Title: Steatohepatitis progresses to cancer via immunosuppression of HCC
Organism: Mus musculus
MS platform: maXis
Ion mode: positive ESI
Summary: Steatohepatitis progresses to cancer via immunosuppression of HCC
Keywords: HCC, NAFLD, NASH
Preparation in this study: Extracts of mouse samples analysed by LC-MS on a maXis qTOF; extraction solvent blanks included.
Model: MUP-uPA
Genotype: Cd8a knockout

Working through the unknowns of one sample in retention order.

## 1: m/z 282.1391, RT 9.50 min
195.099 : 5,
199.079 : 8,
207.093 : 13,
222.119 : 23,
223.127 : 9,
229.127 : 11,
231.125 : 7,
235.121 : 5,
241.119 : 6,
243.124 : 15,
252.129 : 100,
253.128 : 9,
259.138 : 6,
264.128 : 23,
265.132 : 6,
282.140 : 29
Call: Precursor loses H2O to 264.128, CH2O to 252.129, C2H4O2 to 222.119.

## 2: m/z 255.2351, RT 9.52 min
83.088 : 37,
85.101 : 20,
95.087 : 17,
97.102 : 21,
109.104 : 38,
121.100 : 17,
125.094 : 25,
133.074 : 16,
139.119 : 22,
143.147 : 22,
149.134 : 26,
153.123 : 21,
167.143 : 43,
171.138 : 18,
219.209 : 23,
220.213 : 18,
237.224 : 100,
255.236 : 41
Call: The ion is C16H31O2+.

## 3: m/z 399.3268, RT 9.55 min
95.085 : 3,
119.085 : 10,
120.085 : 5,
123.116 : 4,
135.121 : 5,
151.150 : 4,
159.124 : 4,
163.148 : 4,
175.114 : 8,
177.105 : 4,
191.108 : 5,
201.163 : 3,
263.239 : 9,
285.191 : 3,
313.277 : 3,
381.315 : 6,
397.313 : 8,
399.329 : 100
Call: Tentative composition C27H43O2+.

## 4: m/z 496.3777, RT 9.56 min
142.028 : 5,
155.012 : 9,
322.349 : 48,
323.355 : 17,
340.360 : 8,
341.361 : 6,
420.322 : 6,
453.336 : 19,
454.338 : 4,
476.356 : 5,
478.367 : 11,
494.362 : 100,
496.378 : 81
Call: The ion is C25H55NO6P+.

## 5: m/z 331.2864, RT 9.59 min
81.072 : 13 = C6H9+,
85.102 : 26 = C6H13+,
95.086 : 12 = C7H11+,
109.101 : 10 = C8H13+,
113.133 : 7 = C8H17+,
123.119 : 16 = C9H15+,
125.132 : 9 = C9H17+,
135.120 : 7 = C10H15+ (loss of C9H24O4),
157.102 : 9,
161.133 : 9 = C12H17+ (loss of C7H22O4),
163.148 : 14 = C12H19+ (loss of C7H20O4),
207.142 : 8,
227.188 : 12,
239.240 : 94 = C16H31O+ (loss of C3H8O3),
240.240 : 11,
313.275 : 100 = C19H37O3+ (loss of H2O),
314.275 : 13,
329.247 : 65
Call: Tentatively the lipid MG 16:0 (C19H38O4, [M+H]+).

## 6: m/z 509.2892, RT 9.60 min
142.028 : 16,
147.119 : 1 = C11H15+,
369.354 : 5,
370.357 : 1,
509.289 : 100 = C29H42NaO6+ (precursor)
Call: Tentative composition C29H42NaO6+. This scan alone may not settle the call.

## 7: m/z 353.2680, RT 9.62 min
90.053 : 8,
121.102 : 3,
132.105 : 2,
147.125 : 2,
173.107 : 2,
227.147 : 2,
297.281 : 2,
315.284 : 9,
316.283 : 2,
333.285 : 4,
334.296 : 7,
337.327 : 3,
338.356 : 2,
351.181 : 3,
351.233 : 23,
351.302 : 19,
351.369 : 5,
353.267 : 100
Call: The ion is C19H38NaO4+. Another ion of the same compound would help confirm this.

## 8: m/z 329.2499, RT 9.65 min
95.085 : 4 = C7H11+,
107.086 : 4 = C8H11+,
109.102 : 6 = C8H13+,
131.086 : 5 = C10H11+ (loss of C12H22O2),
133.103 : 6 = C10H13+ (loss of C12H20O2),
145.104 : 4 = C11H13+ (loss of C11H20O2),
147.117 : 5 = C11H15+ (loss of C11H18O2),
163.153 : 5,
175.150 : 6 = C13H19+ (loss of C9H14O2),
187.149 : 5 = C14H19+ (loss of C8H14O2),
201.165 : 5 = C15H21+ (loss of C7H12O2),
215.181 : 8 = C16H23+ (loss of C6H10O2),
239.239 : 15,
273.188 : 4 = C18H25O2+ (loss of C4H8),
286.310 : 6,
311.241 : 7 = C22H31O+ (loss of H2O),
313.276 : 11,
329.249 : 100 = C22H33O2+ (precursor)
Call: The ion is C22H33O2+.

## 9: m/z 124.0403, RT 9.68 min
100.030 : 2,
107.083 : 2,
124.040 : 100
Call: The ion is C6H6NO2+. This scan alone may not settle the call.

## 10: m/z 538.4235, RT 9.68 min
86.096 : 2 = C5H12N+,
104.107 : 29 = C5H14NO+,
105.110 : 1,
125.002 : 4 = C2H6O4P+,
184.075 : 22,
376.273 : 1,
536.283 : 2,
536.406 : 10,
538.424 : 100 = C28H61NO6P+ (precursor)
Call: Tentatively the lipid LPC O-20:0 (C28H60NO6P, [M+H]+).

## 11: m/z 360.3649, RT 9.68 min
91.054 : 10 = C7H7+,
95.085 : 3 = C7H11+,
96.066 : 1,
133.107 : 2,
149.109 : 2,
248.246 : 3,
265.274 : 2,
266.261 : 4,
268.259 : 2,
268.303 : 21 = C18H38N+ (loss of C7H8),
269.300 : 2,
307.273 : 2,
339.221 : 3,
340.229 : 2,
340.293 : 3,
357.232 : 2,
358.375 : 4,
360.364 : 100 = C25H46N+ (precursor)
Call: Tentatively Cetalkonium, CCCCCCCCCCCCCCCC[N+](C)(C)Cc1ccccc1 or a related isomer (C25H46N, [M]+). Class: Benzene and substituted derivatives.
Possible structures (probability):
- Cetalkonium, CCCCCCCCCCCCCCCC[N+](C)(C)Cc1ccccc1 as [M]+ 58%
- N-benzyloctadecan-1-amine, CCCCCCCCCCCCCCCCCCNCc1ccccc1 as [M+H]+ 5%
- something else 37%

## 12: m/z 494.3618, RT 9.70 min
85.102 : 4 = C6H13+,
155.016 : 6,
197.083 : 3,
283.176 : 4,
322.350 : 49 = C22H44N+ (loss of C3H9O6P),
323.352 : 16,
338.348 : 3 = C22H44NO+ (loss of C3H9O5P),
340.360 : 10 = C22H46NO+ (loss of C3H7O5P),
341.356 : 5,
348.325 : 3 = C23H42NO+ (loss of C2H11O5P),
420.319 : 4,
453.339 : 9 = C23H50O6P+ (loss of C2H3N),
476.347 : 7,
477.345 : 3,
478.370 : 4,
491.377 : 4,
492.379 : 5,
494.363 : 100 = C25H53NO6P+ (precursor)
Call: Likely formula C25H52NO6P ([M+H]+, ion C25H53NO6P+).

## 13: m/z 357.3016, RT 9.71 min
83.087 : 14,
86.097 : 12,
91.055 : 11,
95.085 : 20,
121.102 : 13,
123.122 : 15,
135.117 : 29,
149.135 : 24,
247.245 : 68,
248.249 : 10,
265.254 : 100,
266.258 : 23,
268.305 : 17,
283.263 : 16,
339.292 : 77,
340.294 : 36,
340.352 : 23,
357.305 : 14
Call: Precursor loses H2O to 339.292. Fragments with one fitting formula: 149.135 C11H17+, 86.097 C5H12N+, 83.087 C6H11+.

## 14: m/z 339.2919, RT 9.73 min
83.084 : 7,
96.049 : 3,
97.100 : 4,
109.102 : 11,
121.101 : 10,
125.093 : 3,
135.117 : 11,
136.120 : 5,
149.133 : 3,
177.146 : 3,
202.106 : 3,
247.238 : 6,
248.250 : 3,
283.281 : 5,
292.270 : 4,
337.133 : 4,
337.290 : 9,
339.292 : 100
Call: Tentative composition C21H39O3+.

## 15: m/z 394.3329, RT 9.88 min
86.096 : 81 = C5H12N+,
132.102 : 100 = C6H14NO2+,
133.104 : 12,
149.109 : 17,
150.111 : 9,
214.149 : 8,
244.152 : 11,
245.229 : 15 = C18H29+ (loss of C6H15NO3),
346.329 : 10,
348.343 : 24,
349.324 : 11,
374.362 : 13,
375.297 : 8,
377.297 : 12,
385.822 : 8,
392.311 : 8,
392.372 : 19,
394.330 : 67 = C24H44NO3+ (precursor)
Call: Likely formula C24H43NO3 ([M+H]+, ion C24H44NO3+).

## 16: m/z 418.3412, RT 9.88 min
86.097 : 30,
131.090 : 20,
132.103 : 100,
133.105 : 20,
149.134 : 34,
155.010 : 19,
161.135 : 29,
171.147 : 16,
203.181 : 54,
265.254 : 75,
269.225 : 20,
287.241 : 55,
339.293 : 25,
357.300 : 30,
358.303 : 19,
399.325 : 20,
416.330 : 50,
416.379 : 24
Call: Fragments with one fitting formula: 86.097 C5H12N+. Often a marker: 86.097 (leucine or isoleucine immonium); isomers are possible.

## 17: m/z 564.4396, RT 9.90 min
104.108 : 36 = C5H14NO+,
105.112 : 2,
123.117 : 2 = C9H15+,
125.000 : 4 = C2H6O4P+,
132.103 : 3 = C6H14NO2+,
184.076 : 26,
203.185 : 2,
213.127 : 6,
282.288 : 2,
504.253 : 3,
506.360 : 2 = C26H53NO6P+ (loss of C4H10),
536.258 : 2,
545.378 : 2,
561.414 : 2,
561.484 : 10,
562.423 : 9,
562.476 : 3,
564.441 : 100 = C30H63NO6P+ (precursor)
Call: Likely the lipid LPC O-22:1 (C30H62NO6P, [M+H]+).

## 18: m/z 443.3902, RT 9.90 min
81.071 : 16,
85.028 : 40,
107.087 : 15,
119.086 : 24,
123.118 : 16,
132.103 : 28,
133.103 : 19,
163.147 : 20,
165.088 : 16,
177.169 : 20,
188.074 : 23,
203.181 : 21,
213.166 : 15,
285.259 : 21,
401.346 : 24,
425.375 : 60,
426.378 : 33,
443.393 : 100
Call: Precursor loses C3H6 to 401.346. Fragments with one fitting formula: 123.118 C9H15+, 107.087 C8H11+, 81.071 C6H9+.

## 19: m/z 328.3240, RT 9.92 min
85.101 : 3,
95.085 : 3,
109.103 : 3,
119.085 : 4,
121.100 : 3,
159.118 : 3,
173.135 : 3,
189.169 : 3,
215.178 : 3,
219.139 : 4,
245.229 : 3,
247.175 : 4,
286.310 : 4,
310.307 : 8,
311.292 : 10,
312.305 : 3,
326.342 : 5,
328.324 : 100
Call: The ion is C20H42NO2+. This scan alone may not settle the call.

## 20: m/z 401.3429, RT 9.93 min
97.064 : 8 = C6H9O+,
109.065 : 11 = C7H9O+,
171.140 : 100 = C10H19O2+,
172.144 : 8,
299.240 : 6 = C21H31O+ (loss of C6H14O),
383.331 : 8 = C27H43O+ (loss of H2O),
401.341 : 70 = C27H45O2+ (precursor)
Call: The ion is C27H45O2+. This scan alone may not settle the call.
Possible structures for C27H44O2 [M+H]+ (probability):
- alfacalcidol, C=C1C(=CC=C2CCCC3(C)C2CCC3C(C)CCCC(C)C)CC(O)CC1O 29%
- 25-epoxycholesterol, CC(CCC1OC1(C)C)C1CCC2C3CC=C4CC(O)CCC4(C)C3CCC12C 5%
- 3-oxocholest-4-en-26-ol, CC(CO)CCCC(C)C1CCC2C3CCC4=CC(=O)CCC4(C)C3CCC12C 4%
- something else 62%

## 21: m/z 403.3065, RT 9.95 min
171.140 : 100 = C10H19O2+,
172.143 : 13,
401.342 : 24
Call: [M+H]+ of C22H42O6; best candidate, uncertain: Triethylene glycol bis(2-ethylhexanoate), CCCCC(CC)C(=O)OCCOCCOCCOC(=O)C(CC)CCCC.
Possible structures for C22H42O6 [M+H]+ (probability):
- Triethylene glycol bis(2-ethylhexanoate), CCCCC(CC)C(=O)OCCOCCOCCOC(=O)C(CC)CCCC 66%
- something else 34%

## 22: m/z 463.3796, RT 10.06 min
109.100 : 4,
133.104 : 4,
165.092 : 61 = C10H13O2+,
166.096 : 10,
171.138 : 23 = C10H19O2+,
177.091 : 10 = C11H13O2+,
191.110 : 9 = C12H15O2+,
203.111 : 4,
205.123 : 7 = C13H17O2+,
206.125 : 6,
231.139 : 5 = C15H19O2+,
427.359 : 100 = C29H47O2+ (loss of 2 H2O),
428.365 : 22,
445.368 : 11 = C29H49O3+ (loss of H2O)
Call: Tentatively Cc1c(C)c2c(c(C)c1O)CCC(C)(CCCC(C)CCCC(C)(O)CCCC(C)(C)O)O2 or a related isomer (C29H50O4, [M+H]+). Class: Prenol lipids.
Possible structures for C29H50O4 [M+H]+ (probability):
- Cc1c(C)c2c(c(C)c1O)CCC(C)(CCCC(C)CCCC(C)(O)CCCC(C)(C)O)O2 37%
- CC1=C(C)C(=O)C(CCC(C)(O)CCCC(C)CCCC(C)CCCC(C)(C)O)=C(C)C1=O 10%
- Cc1c(C)c2c(c(C)c1O)CCC(C)(CCCC(C)CC(O)CC(C)CCCC(C)(C)O)O2 9%
- Cc1c(C)c2c(c(C)c1O)CC(O)C(C)(CCCC(C)CCCC(C)CCCC(C)CO)O2 (in silico) 4%
- something else 40%

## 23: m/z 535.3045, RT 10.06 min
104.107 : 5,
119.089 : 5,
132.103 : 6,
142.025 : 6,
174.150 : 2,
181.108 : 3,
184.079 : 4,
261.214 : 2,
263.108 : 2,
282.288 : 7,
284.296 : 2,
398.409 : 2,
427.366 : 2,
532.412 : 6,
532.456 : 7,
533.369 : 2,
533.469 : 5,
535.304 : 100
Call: Fragments with one fitting formula: 104.107 C5H14NO+. Often a marker: 104.107 (choline); isomers are possible.

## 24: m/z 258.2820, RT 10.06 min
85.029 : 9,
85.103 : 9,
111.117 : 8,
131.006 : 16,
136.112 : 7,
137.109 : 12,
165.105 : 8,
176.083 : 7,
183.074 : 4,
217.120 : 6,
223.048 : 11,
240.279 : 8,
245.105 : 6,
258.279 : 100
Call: Tentative composition C16H36NO+. This scan alone may not settle the call.

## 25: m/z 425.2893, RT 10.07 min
81.070 : 1,
109.101 : 4,
123.118 : 1 = C9H15+,
125.137 : 1,
135.118 : 1 = C10H15+,
137.095 : 1 = C7H14NaO+,
149.097 : 1 = C10H13O+,
163.114 : 1 = C11H15O+,
165.092 : 11 = C10H13O2+,
166.095 : 1,
201.130 : 1 = C14H17O+,
203.108 : 1 = C13H15O2+,
205.124 : 2 = C13H17O2+,
287.243 : 1,
345.281 : 1 = C21H38NaO2+ (loss of CH4O4),
423.361 : 2,
425.289 : 100 = C22H42NaO6+ (precursor)
Call: Tentative composition C22H42NaO6+. Another ion of the same compound would help confirm this.
